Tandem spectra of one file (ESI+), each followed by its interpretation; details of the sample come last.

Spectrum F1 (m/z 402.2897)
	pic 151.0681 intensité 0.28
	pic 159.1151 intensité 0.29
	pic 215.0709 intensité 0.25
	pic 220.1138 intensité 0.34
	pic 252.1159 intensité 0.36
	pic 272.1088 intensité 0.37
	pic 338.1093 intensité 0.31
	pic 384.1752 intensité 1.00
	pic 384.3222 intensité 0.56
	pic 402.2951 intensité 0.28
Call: No formula scored well. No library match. It comes off at 16.5 min.

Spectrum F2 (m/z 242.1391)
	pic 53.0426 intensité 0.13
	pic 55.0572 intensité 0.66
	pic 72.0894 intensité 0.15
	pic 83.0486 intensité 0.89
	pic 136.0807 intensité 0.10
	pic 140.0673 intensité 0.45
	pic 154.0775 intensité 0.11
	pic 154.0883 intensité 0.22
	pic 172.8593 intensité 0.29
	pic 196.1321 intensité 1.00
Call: Ion formula C12H20NO4+; adduct and structure open. A better scan would help confirm this. Much of the strong signal is not assigned to this ion. It comes off at 16.5 min.

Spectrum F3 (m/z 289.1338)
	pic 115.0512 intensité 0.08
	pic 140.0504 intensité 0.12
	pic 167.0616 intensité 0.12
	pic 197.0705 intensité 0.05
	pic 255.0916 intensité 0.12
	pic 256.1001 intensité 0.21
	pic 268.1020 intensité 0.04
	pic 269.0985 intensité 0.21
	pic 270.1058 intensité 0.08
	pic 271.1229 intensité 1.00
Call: Neutral losses: H2O to 271.1229. Formula candidates: C16H18FN2O2+, score 0.66. If right, neutral C16H17FN2O2, [M+H]+. If C16H18FN2O2+: peaks explained: 271.1229 C16H16FN2O+, 255.0916 C15H12FN2O+, 197.0705 C12H9N2O+, 115.0512 C4H7N2O2+. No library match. It comes off at 16.5 min.

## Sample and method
Source given for the study: vinegar
Mass spectrometer: Agilent 5977B,  TripleTOF5600
Material: commercial vinegar
Dataset: Comprehensive Metabolomic Comparison of Five Cereal Vinegars Using Non-Targeted and Chemical Isotope Labeling LC-MS Analysis
Repository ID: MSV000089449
